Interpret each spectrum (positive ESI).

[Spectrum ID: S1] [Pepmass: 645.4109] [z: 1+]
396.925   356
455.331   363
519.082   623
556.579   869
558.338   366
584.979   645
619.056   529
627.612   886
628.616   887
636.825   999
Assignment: Ion formula probably C36H57N2O8+. Another ion of the same compound would help confirm this. Some main peaks are unassigned, so the spectrum may be mixed. Observed at 1.4 min.

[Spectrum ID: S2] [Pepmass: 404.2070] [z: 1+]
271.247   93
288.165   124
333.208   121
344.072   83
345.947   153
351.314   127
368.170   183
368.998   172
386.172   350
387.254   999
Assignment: Ion formula probably C22H30NO6+. Some main peaks are unassigned, so the spectrum may be mixed. Observed at 3.8 min.

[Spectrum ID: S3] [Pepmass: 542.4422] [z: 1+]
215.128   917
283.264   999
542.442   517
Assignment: Ion formula probably C31H60NO6+. Observed at 7.6 min.
Ranked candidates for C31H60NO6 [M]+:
CCCCCCCCCCCCCCCC(=O)OCC[N+](C)(C)CCOC(=O)CCCCCCCC(=O)O (in silico), p=15%
something else, p=85%
Peaks:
542.442 C31H60NO6+ (precursor)
283.264 C18H35O2+
215.128 C11H19O4+

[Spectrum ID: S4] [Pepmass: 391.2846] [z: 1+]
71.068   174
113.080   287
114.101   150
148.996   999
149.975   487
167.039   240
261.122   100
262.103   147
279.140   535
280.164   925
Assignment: Ion formula probably C24H39O4+. Some main peaks are unassigned, so the spectrum may be mixed. Observed at 15.3 min.

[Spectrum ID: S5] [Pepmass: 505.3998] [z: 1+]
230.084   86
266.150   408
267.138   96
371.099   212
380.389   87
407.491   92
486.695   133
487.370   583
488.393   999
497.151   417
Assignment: Ion formula probably C30H53N2O4+. A better scan would help confirm this. Observed at 15.5 min.

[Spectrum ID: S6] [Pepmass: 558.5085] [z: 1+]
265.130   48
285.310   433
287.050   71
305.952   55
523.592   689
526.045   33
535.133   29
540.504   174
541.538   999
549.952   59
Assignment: Ion formula probably C33H68NO5+. Some main peaks are unassigned, so the spectrum may be mixed. Observed at 22.3 min.

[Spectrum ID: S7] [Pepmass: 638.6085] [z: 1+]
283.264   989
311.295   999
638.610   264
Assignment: Ion formula probably C40H80NO4+. Observed at 23.4 min.
Peaks:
638.610 C40H80NO4+ (precursor)
311.295 C20H39O2+
283.264 C18H35O2+

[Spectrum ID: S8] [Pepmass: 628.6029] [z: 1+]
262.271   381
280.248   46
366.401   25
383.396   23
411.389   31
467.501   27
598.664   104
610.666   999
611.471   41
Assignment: Composition C42H78NO2+; not identified further. A better scan would help confirm this. Some main peaks are unassigned, so the spectrum may be mixed. Observed at 24.2 min.

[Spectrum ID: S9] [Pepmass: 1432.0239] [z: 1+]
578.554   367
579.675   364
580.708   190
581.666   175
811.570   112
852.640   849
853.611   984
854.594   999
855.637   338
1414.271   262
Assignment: Ion formula probably C77H150NaO17P2+. Some main peaks are unassigned, so the spectrum may be mixed. Observed at 25.9 min.

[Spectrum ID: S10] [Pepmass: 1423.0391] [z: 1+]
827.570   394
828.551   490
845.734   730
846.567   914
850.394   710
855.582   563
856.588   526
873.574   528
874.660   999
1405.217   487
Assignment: Ion formula probably C77H150NO17P2+. Some main peaks are unassigned, so the spectrum may be mixed. Observed at 25.9 min.

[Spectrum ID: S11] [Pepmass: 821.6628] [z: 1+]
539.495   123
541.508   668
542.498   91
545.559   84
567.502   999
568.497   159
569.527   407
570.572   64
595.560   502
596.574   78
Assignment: Composition C51H90NaO6+; not identified further. A better scan would help confirm this. Observed at 26.5 min.

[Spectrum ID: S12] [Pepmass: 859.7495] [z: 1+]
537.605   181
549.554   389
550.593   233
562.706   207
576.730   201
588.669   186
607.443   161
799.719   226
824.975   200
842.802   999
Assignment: Ion formula probably C53H99N2O6+. Another ion of the same compound would help confirm this. Observed at 27.0 min.

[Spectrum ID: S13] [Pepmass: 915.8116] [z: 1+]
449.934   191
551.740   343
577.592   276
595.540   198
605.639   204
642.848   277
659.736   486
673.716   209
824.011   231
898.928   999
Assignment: Ion formula probably C57H107N2O6+. Another ion of the same compound would help confirm this. Observed at 28.0 min.

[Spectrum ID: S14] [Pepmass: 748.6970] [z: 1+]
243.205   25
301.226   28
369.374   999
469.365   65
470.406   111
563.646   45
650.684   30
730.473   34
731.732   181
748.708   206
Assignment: A weak lead: CE 24:3, C51H86O2, [M+NH4]+. Observed at 30.8 min.
Peaks:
369.374 C24H49O2+

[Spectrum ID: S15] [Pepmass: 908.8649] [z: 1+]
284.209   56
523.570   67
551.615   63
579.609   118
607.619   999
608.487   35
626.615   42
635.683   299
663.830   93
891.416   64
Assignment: Composition C57H114NO6+; not identified further. Observed at 30.8 min.

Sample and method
Organism or sample type: Homo sapiens
Instrument: LTQ Orbitrap Velos
Study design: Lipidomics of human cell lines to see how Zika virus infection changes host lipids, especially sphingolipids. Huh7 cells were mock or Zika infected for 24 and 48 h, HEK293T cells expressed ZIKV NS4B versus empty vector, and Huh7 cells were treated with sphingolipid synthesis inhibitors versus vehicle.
Sample metadata: treatment: vehicle (DMSO); material: cultured cells (lipid extract); time: 72 h; strain: Huh7 cell line; method: positive ion mode lipidomics, LC-MS/MS
Title: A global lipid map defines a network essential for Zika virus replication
Keywords: lipidomics, Zika virus
MassIVE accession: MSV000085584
